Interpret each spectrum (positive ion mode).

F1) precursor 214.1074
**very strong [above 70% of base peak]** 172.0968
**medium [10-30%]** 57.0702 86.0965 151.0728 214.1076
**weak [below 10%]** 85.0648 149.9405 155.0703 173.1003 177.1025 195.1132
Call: Likely formula C10H15NO4 ([M+H]+, ion C10H16NO4+). Confidence 0.84. Observed at 0.9 min.
Annotated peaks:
57.0702 C4H9+
85.0648 C5H9O+
86.0965 C5H12N+
155.0703 C8H11O3+
172.0968 C8H14NO3+
214.1076 precursor

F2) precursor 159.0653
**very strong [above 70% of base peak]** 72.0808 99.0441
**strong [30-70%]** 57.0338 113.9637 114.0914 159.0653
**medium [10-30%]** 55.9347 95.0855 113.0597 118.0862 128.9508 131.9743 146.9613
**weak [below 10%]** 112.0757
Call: Likely formula C7H10O4 ([M+H]+, ion C7H11O4+). Observed at 0.9 min.

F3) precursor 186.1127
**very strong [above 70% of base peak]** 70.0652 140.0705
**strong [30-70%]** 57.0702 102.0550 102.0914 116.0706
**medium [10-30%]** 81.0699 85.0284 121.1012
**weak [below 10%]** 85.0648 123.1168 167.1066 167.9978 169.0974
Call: Likely formula C9H15NO3 ([M+H]+, ion C9H16NO3+). Confidence 0.87. Observed at 0.9 min.
Annotated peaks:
57.0702 C4H9+
70.0652 C4H8N+
81.0699 C6H9+
85.0284 C4H5O2+
85.0648 C5H9O+
102.0550 C4H8NO2+
102.0914 C5H12NO+
116.0706 C5H10NO2+
140.0705 C7H10NO2+

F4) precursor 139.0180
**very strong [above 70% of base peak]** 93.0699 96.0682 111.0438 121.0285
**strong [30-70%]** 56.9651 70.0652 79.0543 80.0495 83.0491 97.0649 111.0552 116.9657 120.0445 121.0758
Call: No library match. No confident formula. Observed at 0.9 min.

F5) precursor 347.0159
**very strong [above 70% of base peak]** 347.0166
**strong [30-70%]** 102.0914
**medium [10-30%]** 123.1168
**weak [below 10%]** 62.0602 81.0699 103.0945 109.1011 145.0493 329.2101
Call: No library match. No confident formula. By mass alone: 123.1168 C9H15+, 109.1011 C8H13+, 102.0914 C5H12NO+, 81.0699 C6H9+. Observed at 0.9 min.

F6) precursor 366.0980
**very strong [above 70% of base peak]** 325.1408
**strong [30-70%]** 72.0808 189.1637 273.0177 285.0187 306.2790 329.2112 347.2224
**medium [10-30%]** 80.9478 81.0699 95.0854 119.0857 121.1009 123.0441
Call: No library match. No confident formula. By mass alone: 123.0441 C7H7O2+, 121.1009 C9H13+, 119.0857 C9H11+, 95.0854 C7H11+, 81.0699 C6H9+, 72.0808 C4H10N+. Observed at 0.9 min.

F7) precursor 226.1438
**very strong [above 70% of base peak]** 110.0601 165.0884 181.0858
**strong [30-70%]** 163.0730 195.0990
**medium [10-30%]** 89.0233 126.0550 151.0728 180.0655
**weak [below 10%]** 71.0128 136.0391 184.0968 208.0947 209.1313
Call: Likely formula C12H19NO3 ([M+H]+, ion C12H20NO3+). Confidence 0.74. Observed at 0.9 min.
Annotated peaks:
71.0128 C3H3O2+
89.0233 C3H5O3+
110.0601 C6H8NO+
126.0550 C6H8NO2+
181.0858 C10H13O3+
184.0968 C9H14NO3+

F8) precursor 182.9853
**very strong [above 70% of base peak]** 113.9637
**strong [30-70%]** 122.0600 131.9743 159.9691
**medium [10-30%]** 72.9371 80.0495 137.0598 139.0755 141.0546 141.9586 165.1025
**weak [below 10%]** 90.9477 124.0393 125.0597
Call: Probably not a sample metabolite as such: iron adduct ion, FeC5H7N2O2+. This scan alone may not settle the call. Confidence 0.92. Observed at 0.9 min.

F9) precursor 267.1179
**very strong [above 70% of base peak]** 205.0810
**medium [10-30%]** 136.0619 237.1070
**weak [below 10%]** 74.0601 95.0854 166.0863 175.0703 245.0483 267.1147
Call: Likely formula C8H16N6O3 ([M+Na]+, ion C8H16N6NaO3+). This scan alone may not settle the call. Confidence 0.73. Observed at 0.9 min.
Candidates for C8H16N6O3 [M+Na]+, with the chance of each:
COCN(COC)c1nc(N)nc(NCO)n1: 0.34
COCNc1nc(NCO)nc(NCOC)n1: 0.07
COCNc1nc(N)nc(N(CO)COC)n1: 0.04
something else: 0.55
Annotated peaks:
74.0601 C3H8NO+
136.0619 C5H6N5+
205.0810 C6H10N6NaO+
237.1070 C7H14N6NaO2+
267.1147 precursor

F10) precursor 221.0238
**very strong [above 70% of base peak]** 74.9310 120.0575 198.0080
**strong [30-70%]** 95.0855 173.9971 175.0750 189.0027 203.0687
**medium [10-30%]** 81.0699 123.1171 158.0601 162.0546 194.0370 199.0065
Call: Probably not a sample metabolite as such: calcium adduct ion, CaC5H12N3O2Cl+. Confidence 0.56. Observed at 0.9 min.

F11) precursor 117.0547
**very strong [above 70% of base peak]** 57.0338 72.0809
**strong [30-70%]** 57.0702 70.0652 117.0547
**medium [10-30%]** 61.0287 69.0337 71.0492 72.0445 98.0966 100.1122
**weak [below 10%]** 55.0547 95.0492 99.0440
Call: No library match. No confident formula. Losses from the precursor: CH2O2 to 71.0492, C2H4O2 to 57.0338. By mass alone: 99.0440 C5H7O2+, 72.0445 C3H6NO+, 71.0492 C4H7O+, 69.0337 C4H5O+, 61.0287 C2H5O2+, 57.0702 C4H9+, 57.0338 C3H5O+, 55.0547 C4H7+. Observed at 1.0 min.

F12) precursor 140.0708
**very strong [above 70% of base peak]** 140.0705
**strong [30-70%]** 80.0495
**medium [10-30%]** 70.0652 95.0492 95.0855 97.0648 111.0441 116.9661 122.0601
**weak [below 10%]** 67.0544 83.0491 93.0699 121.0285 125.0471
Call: Likely formula C7H9NO2 ([M+H]+, ion C7H10NO2+). Confidence 0.85. Observed at 1.0 min.
Annotated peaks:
67.0544 C5H7+
70.0652 C4H8N+
80.0495 C5H6N+
83.0491 C5H7O+
95.0492 C6H7O+
97.0648 C6H9O+
111.0441 C6H7O2+
122.0601 C7H8NO+
125.0471 C6H7NO2+•
140.0705 precursor

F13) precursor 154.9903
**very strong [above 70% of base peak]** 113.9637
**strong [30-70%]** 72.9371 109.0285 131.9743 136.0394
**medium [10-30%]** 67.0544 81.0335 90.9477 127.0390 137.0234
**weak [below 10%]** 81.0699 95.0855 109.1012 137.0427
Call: Probably not a sample metabolite as such: iron adduct ion, FeC4H7N2O+. Confidence 0.94. Observed at 1.0 min.

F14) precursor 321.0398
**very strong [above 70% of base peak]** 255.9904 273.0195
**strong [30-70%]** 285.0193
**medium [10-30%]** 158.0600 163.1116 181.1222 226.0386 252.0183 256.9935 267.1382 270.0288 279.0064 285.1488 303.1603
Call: Tentative composition C12H15Cl2N2O4+. Confidence 0.79. Observed at 1.0 min.
Annotated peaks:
158.0600 C10H8NO+
163.1116 C11H15O+
226.0386 C11H11ClO3+•
252.0183 C9H12Cl2NO3+
273.0195 C11H11Cl2N2O2+
279.0064 C10H11Cl2NO4+•
285.0193 C12H11Cl2N2O2+

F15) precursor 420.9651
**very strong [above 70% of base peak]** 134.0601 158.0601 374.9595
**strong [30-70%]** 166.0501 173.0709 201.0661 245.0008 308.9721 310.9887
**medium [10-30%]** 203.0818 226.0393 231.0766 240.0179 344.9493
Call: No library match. Candidate ion formulas, none certain: C14H11Cl2N2O7S+, score 0.20. Losses from the precursor: CH2O2 to 374.9595. Observed at 1.0 min.

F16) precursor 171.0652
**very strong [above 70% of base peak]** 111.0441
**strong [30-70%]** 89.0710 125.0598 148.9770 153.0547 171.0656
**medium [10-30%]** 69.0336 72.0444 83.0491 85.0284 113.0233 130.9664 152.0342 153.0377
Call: Likely formula C8H10O4 ([M+H]+, ion C8H11O4+). Confidence 0.82. Observed at 1.0 min.
Annotated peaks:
69.0336 C4H5O+
83.0491 C5H7O+
85.0284 C4H5O2+
111.0441 C6H7O2+
113.0233 C5H5O3+
125.0598 C7H9O2+
153.0547 C8H9O3+
171.0656 precursor

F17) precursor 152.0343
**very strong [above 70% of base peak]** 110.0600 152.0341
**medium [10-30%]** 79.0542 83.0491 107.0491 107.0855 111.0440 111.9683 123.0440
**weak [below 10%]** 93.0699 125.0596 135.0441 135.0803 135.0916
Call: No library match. No confident formula. Observed at 1.0 min.

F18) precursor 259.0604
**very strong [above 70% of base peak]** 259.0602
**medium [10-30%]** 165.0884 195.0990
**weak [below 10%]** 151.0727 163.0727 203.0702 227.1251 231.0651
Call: The ion is C14H11O5+. This scan alone may not settle the call. Observed at 1.0 min.

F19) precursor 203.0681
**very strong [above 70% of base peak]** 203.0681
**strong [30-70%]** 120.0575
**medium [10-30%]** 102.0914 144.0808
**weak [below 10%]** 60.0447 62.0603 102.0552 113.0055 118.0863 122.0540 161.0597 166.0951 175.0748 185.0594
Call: Tentative composition C10H12NaO3+. This scan alone may not settle the call. Observed at 1.0 min.

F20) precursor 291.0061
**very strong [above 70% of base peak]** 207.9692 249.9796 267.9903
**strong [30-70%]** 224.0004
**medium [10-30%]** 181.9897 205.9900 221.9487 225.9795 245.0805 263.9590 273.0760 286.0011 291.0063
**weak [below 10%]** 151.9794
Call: Probably not a sample metabolite as such: iron adduct ion, FeC11H11N2O4+. Confidence 0.80. Observed at 1.1 min.

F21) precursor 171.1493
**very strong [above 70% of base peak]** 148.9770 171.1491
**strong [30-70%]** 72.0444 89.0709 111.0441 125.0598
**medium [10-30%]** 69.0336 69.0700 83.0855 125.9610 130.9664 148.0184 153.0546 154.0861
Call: Tentative composition C9H19N2O+. This scan alone may not settle the call. Observed at 1.1 min.

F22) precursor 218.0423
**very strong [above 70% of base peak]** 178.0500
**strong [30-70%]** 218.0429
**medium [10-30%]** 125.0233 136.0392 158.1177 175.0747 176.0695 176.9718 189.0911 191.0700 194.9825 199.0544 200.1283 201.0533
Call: Tentatively N-Acetyl Mesalazine, CC(=O)Nc1ccc(O)c(C(=O)O)c1 or a related isomer (C9H9NO4, [M+Na]+). Observed at 1.1 min.

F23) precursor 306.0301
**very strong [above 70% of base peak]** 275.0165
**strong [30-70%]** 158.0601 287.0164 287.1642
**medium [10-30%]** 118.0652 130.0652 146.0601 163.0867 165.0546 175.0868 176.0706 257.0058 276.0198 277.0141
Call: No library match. No confident formula. Observed at 1.1 min.

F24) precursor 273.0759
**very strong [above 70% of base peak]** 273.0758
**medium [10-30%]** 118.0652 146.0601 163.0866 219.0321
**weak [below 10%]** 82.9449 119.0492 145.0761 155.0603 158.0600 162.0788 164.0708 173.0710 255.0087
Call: Probably not a sample metabolite as such: calcium adduct ion, CaC9H17N2O5+. Confidence 0.50. Observed at 1.2 min.

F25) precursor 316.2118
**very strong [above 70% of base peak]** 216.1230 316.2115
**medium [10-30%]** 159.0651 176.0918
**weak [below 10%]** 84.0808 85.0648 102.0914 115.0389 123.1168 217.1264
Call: [M+H]+ of C16H29NO5; best candidate, uncertain: COC(=O)CCC(=O)OCCN1C(C)(C)CC(O)CC1(C)C. Confidence 0.66. Observed at 1.2 min.
Candidates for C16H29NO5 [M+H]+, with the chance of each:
COC(=O)CCC(=O)OCCN1C(C)(C)CC(O)CC1(C)C: 0.66
C=C(CC(=O)OC)OOCCN1C(C)(C)CC(O)CC1(C)C: 0.06
COC(=O)CCC(=O)OCCN1C(C)(C)CCC(O)C1(C)C: 0.03
something else: 0.25
Annotated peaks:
84.0808 C5H10N+
85.0648 C5H9O+
102.0914 C5H12NO+
115.0389 C5H7O3+
123.1168 C9H15+
159.0651 C7H11O4+
176.0918 C7H14NO4+
216.1230 C10H18NO4+
316.2115 precursor

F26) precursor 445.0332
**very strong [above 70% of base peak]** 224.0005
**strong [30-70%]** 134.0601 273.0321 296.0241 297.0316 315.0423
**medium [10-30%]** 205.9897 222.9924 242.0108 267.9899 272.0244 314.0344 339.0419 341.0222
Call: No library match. No confident formula. Observed at 1.2 min.

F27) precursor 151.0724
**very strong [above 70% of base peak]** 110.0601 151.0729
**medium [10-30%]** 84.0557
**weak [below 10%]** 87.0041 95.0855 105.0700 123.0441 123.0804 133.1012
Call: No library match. No confident formula. By mass alone: 110.0601 C6H8NO+, 84.0557 C3H6N3+. Observed at 1.2 min.

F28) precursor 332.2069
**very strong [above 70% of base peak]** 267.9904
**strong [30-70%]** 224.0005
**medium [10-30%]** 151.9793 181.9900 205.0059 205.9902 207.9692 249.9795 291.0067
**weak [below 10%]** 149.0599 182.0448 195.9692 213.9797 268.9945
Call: The ion is C16H30NO6+. This scan alone may not settle the call. Much of the strong signal is not assigned to this ion. Observed at 1.2 min.

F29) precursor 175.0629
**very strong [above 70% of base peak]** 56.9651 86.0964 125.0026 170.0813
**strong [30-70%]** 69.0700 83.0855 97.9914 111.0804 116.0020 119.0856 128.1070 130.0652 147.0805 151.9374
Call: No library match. No confident formula. By mass alone: 130.0652 C9H8N+, 111.0804 C7H11O+, 86.0964 C5H12N+, 83.0855 C6H11+, 69.0700 C5H9+. Often a marker: 130.0652 (indole methylene), 86.0964 (leucine or isoleucine immonium); isomers are possible. Observed at 1.2 min.

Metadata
Species: Alternaria
MS platform: Q Exactive
Time: 3 weeks
Material: fungal culture extract
Extract: ethyl acetate
Method: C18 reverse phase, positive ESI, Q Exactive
Data set: Chemical and Genetic Fungal Diversity
